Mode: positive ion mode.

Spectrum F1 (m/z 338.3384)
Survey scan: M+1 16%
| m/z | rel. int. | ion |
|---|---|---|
| 41.038 | 69 | C3H5+ |
| 43.018 | 59 | C2H3O+ |
| 43.054 | 95 | C3H7+ |
| 54.009 | 50 |  |
| 55.054 | 96 | C4H7+ |
| 57.069 | 100 | C4H9+ |
| 58.066 | 49 | C3H8N+ |
| 62.980 | 73 |  |
| 80.938 | 11 |  |
| 86.058 | 67 |  |
| 127.109 | 54 |  |
| 195.170 | 32 |  |
| 222.116 | 59 |  |
| 271.281 | 66 |  |
| 321.258 | 25 |  |
What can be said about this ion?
Tentative composition C22H44NO+. Estimated probability 0.68. Retention time: 19.5 min. CE 20.

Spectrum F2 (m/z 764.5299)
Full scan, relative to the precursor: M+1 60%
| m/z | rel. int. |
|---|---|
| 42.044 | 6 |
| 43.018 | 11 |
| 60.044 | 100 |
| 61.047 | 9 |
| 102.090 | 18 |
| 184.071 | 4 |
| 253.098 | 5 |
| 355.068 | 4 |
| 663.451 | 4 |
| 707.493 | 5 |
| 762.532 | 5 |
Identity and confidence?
By mass alone: 60.044 C2H6NO+, 43.018 C2H3O+. Formula: undetermined. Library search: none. Retention time: 19.5 min. CE 20.

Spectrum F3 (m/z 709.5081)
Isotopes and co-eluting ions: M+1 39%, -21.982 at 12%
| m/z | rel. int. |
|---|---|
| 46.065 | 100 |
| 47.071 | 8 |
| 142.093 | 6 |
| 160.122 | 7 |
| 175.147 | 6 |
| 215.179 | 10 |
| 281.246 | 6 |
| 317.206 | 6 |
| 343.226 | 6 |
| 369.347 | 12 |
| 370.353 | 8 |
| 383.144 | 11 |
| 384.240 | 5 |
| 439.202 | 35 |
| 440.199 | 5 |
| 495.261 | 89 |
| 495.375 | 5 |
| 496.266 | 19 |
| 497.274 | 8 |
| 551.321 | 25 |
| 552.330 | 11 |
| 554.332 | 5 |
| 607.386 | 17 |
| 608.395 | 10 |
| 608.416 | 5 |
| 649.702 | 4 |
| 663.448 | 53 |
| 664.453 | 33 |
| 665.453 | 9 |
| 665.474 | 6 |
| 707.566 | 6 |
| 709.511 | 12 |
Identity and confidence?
Mass differences fit C2H7N to 664.453. By mass alone: 46.065 C2H8N+. Formula: undetermined. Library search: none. Retention time: 19.4 min. CE 20.

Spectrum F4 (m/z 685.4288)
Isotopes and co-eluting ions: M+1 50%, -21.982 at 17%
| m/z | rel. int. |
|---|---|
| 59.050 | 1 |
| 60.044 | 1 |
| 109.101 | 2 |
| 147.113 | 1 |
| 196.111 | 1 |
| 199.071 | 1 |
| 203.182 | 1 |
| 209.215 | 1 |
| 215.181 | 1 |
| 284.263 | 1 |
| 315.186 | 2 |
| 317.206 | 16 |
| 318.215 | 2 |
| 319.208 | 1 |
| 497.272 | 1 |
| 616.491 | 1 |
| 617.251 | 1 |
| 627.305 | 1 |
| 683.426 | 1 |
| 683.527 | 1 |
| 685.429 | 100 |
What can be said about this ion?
Tentative composition C42H63NaO4P+. Another ion of the same compound would help confirm this. Retention time: 19.5 min. CE 20.

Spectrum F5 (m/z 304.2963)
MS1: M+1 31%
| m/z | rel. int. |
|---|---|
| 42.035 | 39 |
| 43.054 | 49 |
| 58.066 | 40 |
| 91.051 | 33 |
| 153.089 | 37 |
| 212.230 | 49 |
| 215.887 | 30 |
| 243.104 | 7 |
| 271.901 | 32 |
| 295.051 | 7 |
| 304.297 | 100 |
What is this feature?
Tentatively Benzododecinium, CCCCCCCCCCCC[N+](C)(C)Cc1ccccc1 or a related isomer (C21H38N, [M]+). Retention time: 19.5 min. CE 20.

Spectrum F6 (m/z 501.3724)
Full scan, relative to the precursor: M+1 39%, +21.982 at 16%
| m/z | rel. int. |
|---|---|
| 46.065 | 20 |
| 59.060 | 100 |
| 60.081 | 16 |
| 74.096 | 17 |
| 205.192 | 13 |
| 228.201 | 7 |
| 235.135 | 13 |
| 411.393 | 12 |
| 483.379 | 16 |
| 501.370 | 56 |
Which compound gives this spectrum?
By mass alone: 74.096 C4H12N+, 60.081 C3H10N+, 59.060 C2H7N2+, 46.065 C2H8N+. Formula: undetermined. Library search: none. Retention time: 19.5 min. CE 20.

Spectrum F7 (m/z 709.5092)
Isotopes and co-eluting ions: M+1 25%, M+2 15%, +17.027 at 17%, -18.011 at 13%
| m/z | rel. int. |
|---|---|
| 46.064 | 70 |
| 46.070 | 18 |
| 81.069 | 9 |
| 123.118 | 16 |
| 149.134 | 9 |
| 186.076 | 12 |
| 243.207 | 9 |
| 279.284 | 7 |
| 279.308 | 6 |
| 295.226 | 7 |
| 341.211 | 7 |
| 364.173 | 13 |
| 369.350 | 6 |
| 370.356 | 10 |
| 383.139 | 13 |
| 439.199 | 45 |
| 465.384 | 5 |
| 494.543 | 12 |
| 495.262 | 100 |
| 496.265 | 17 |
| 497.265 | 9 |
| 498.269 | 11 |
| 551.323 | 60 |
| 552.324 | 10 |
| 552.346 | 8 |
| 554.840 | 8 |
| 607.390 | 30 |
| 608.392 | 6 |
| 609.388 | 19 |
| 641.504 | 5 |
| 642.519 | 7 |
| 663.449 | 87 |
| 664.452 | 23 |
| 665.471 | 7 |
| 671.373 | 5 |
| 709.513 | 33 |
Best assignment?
By mass alone: 81.069 C6H9+, 46.064 C2H8N+. Formula: undetermined. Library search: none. Retention time: 19.4 min. CE 20.

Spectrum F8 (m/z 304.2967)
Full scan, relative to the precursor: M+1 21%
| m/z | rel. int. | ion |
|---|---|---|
| 58.065 | 40 | C3H8N+ |
| 73.935 | 4 |  |
| 74.035 | 4 |  |
| 91.053 | 34 | C7H7+ |
| 193.005 | 13 |  |
| 195.915 | 4 |  |
| 212.237 | 70 | C14H30N+ |
| 213.240 | 17 |  |
| 282.263 | 4 |  |
| 285.220 | 10 |  |
| 304.297 | 100 | C21H38N+ precursor |
Best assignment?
Tentative composition C21H38N+. A better scan would help confirm this. Estimated probability 0.88. Retention time: 19.5 min. CE 20.

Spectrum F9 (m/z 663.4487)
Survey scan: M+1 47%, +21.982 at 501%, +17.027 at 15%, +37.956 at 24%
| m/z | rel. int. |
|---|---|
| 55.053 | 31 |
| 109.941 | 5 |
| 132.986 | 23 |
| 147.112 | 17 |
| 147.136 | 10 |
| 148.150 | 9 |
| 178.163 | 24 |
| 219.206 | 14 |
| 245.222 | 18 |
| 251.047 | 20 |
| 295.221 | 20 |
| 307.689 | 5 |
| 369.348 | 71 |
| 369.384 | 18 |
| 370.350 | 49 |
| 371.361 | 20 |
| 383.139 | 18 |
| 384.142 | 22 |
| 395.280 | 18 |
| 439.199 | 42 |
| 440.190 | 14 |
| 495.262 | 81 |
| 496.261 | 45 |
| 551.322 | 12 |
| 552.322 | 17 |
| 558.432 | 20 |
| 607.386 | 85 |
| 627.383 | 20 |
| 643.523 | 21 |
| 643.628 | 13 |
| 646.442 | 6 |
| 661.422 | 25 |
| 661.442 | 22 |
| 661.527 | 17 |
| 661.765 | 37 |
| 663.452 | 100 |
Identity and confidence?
Tentative composition C42H64O4P+. Retention time: 19.5 min. CE 20.

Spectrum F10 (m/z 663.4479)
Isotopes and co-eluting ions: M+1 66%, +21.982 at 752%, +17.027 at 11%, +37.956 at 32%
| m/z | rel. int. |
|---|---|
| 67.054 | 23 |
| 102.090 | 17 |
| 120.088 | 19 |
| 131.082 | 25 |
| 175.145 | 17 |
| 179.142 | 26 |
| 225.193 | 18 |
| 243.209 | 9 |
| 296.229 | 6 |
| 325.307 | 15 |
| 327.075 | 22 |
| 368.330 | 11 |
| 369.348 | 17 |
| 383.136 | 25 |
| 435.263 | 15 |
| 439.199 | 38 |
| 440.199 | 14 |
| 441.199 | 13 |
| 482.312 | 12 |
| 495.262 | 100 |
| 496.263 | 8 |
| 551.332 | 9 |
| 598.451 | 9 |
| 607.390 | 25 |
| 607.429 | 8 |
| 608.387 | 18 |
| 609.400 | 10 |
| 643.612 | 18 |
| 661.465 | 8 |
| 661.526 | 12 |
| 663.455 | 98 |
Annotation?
By mass alone: 102.090 C5H12NO+, 67.054 C5H7+. Formula: undetermined. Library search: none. Retention time: 19.4 min. CE 20.

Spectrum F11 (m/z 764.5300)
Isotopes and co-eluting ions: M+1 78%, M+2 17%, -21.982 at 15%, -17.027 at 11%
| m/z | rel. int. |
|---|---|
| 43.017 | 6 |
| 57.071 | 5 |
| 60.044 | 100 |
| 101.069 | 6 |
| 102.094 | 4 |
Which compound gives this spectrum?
By mass alone: 60.044 C2H6NO+, 43.017 C2H3O+. Formula: undetermined. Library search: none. Retention time: 19.4 min. CE 20.

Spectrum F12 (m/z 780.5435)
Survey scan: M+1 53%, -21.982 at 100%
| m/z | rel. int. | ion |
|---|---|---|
| 41.039 | 3 | C3H5+ |
| 57.071 | 7 |  |
| 60.044 | 34 | C2H6NO+ |
| 71.083 | 3 |  |
| 86.094 | 7 |  |
| 123.116 | 4 | C9H15+ |
| 146.980 | 61 | C2H5NaO4P+ |
| 157.100 | 8 | C12H13+ |
| 184.071 | 68 |  |
| 185.072 | 4 |  |
| 239.239 | 5 |  |
| 263.232 | 7 | C16H32NaO+ |
| 357.351 | 3 |  |
| 375.133 | 4 |  |
| 385.350 | 3 |  |
| 419.252 | 5 |  |
| 441.228 | 5 |  |
| 465.231 | 11 |  |
| 467.244 | 7 |  |
| 487.032 | 7 |  |
| 496.260 | 5 |  |
| 497.272 | 4 |  |
| 552.317 | 5 |  |
| 575.503 | 24 | C40H65NO+• |
| 576.515 | 3 |  |
| 577.512 | 4 | C35H70NaO4+ |
| 597.479 | 15 |  |
| 598.482 | 17 |  |
| 599.502 | 9 |  |
| 607.385 | 3 |  |
| 646.633 | 4 |  |
| 661.845 | 3 |  |
| 721.468 | 22 |  |
| 723.470 | 4 |  |
| 724.482 | 8 | C38H72NNaO8P+ |
| 780.545 | 100 | C42H80NNaO8P+ precursor |
Annotation?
Tentative composition C42H80NNaO8P+. Likely class: Glycerophospholipids. Estimated probability 0.52. Retention time: 19.5 min. CE 20.

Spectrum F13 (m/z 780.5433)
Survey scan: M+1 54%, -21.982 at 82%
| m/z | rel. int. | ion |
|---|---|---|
| 60.044 | 19 | C2H6NO+ |
| 71.085 | 4 | C5H11+ |
| 93.067 | 3 |  |
| 123.116 | 7 | C9H15+ |
| 135.116 | 4 | C10H15+ |
| 146.980 | 44 | C2H5NaO4P+ |
| 161.132 | 4 | C12H17+ |
| 164.990 | 4 |  |
| 184.072 | 27 |  |
| 185.072 | 3 |  |
| 221.137 | 2 |  |
| 239.236 | 3 | C16H31O+ |
| 263.237 | 3 |  |
| 265.251 | 4 | C18H33O+ |
| 369.347 | 5 |  |
| 444.251 | 3 |  |
| 463.224 | 2 |  |
| 465.238 | 3 |  |
| 466.237 | 5 |  |
| 478.316 | 3 |  |
| 495.260 | 4 |  |
| 575.500 | 15 | C37H67O4+ |
| 576.504 | 4 |  |
| 577.535 | 3 |  |
| 578.517 | 5 |  |
| 597.477 | 23 |  |
| 598.487 | 13 |  |
| 599.485 | 2 |  |
| 600.494 | 3 | C38H66NO4+ |
| 607.338 | 3 |  |
| 664.453 | 3 |  |
| 713.484 | 4 |  |
| 721.471 | 13 | C39H71NaO8P+ |
| 723.484 | 3 |  |
| 723.499 | 3 |  |
| 780.543 | 100 | C42H80NNaO8P+ precursor |
Best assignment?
Tentatively the lipid PC 34:2 (C42H80NO8P, [M+Na]+). Estimated probability 0.64. Retention time: 19.5 min. CE 20.

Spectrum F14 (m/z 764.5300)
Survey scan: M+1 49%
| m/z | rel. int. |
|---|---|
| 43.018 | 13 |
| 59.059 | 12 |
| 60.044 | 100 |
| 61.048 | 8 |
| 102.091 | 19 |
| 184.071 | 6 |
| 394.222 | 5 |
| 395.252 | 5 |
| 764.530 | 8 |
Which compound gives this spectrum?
By mass alone: 102.091 C5H12NO+, 60.044 C2H6NO+, 43.018 C2H3O+. Formula: undetermined. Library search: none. Retention time: 19.4 min. CE 20.

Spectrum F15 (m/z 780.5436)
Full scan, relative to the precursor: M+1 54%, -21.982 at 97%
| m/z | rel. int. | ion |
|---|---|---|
| 48.950 | 6 |  |
| 55.053 | 6 | C4H7+ |
| 60.044 | 22 | C2H6NO+ |
| 67.065 | 6 |  |
| 69.070 | 5 |  |
| 86.098 | 7 |  |
| 123.115 | 5 |  |
| 124.999 | 4 |  |
| 146.982 | 27 |  |
| 184.070 | 32 |  |
| 439.214 | 4 |  |
| 441.245 | 4 |  |
| 446.272 | 3 |  |
| 465.234 | 6 | C23H39NaO6P+ |
| 466.239 | 2 |  |
| 478.330 | 3 |  |
| 493.380 | 3 |  |
| 495.263 | 4 |  |
| 496.264 | 3 |  |
| 501.350 | 5 |  |
| 529.341 | 5 |  |
| 575.497 | 14 | C35H68NaO4+ |
| 576.501 | 12 |  |
| 577.162 | 3 |  |
| 577.505 | 4 |  |
| 579.493 | 6 |  |
| 597.477 | 16 |  |
| 597.508 | 5 |  |
| 598.491 | 2 |  |
| 599.492 | 4 |  |
| 641.425 | 5 |  |
| 721.470 | 14 |  |
| 722.475 | 7 |  |
| 723.478 | 4 |  |
| 766.108 | 3 |  |
| 780.543 | 100 | C42H80NNaO8P+ precursor |
Annotation?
The ion is C42H80NNaO8P+. Likely class: Glycerophospholipids. A better scan would help confirm this. Estimated probability 0.95. Retention time: 19.5 min. CE 20.

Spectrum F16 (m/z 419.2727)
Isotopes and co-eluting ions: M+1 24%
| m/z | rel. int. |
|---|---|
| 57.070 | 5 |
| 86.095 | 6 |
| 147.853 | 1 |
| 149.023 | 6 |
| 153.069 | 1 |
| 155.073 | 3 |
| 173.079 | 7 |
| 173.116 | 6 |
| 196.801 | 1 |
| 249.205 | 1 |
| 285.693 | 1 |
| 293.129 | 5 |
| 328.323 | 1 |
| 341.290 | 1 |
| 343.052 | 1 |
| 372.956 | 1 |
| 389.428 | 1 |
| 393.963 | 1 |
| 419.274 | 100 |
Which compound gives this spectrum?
By mass alone: 173.116 C9H17O3+, 57.070 C4H9+. Formula: undetermined. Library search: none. Retention time: 19.5 min. CE 20.

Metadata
Organism: Homo sapiens
MS platform: Bruker TIMS tof MS
Extract: FASP residue (concentrate)
Material: urine
Run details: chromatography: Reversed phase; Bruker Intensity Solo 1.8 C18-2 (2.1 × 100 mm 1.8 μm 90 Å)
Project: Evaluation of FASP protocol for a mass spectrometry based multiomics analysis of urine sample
